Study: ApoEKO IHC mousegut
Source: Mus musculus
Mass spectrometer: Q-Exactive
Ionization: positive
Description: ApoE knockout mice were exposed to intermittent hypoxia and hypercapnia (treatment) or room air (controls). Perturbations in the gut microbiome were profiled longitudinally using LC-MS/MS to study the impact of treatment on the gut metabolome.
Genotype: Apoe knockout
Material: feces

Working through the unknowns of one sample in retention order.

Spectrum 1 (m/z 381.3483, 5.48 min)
57.0705 = 7 C4H9+, 70.0656 = 5 C4H8N+, 71.0860 = 7 C5H11+, 81.0702 = 6 C6H9+, 83.0858 = 8 C6H11+, 89.0599 = 8, 95.0858 = 9 C7H11+, 113.0002 = 16, 116.1075 = 6 C6H14NO+, 128.1076 = 46 C7H14NO+, 163.1484 = 10 C12H19+, 169.0266 = 21, 171.1497 = 39 C9H19N2O+, 381.3490 = 100 C23H45N2O2+ (precursor)
-> Best ion formula, uncertain: C23H45N2O2+.

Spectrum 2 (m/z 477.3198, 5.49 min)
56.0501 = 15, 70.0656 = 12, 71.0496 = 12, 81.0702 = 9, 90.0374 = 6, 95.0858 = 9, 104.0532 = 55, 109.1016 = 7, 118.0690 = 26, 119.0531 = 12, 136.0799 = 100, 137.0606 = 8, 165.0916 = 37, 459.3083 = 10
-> Fragments with one fitting formula: 137.0606 C8H9O2+, 109.1016 C8H13+, 95.0858 C7H11+, 81.0702 C6H9+, 71.0496 C4H7O+, 70.0656 C4H8N+, 56.0501 C3H6N+.

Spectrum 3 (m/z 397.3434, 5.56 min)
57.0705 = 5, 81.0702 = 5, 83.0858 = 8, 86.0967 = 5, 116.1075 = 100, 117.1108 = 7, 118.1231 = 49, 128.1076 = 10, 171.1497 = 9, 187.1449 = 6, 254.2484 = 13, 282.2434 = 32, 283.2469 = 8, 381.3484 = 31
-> Formula candidates: C23H45N2O3+ 0.79. The first would be C23H44N2O3 as [M+H]+. Assuming C23H45N2O3+: main product ions: 282.2434 C17H32NO2+, 254.2484 C16H32NO+, 187.1449 C9H19N2O2+, 171.1497 C9H19N2O+, 128.1076 C7H14NO+, 118.1231 C6H16NO+, 116.1075 C6H14NO+, 86.0967 C5H12N+, 83.0858 C6H11+, 81.0702 C6H9+, 57.0705 C4H9+.
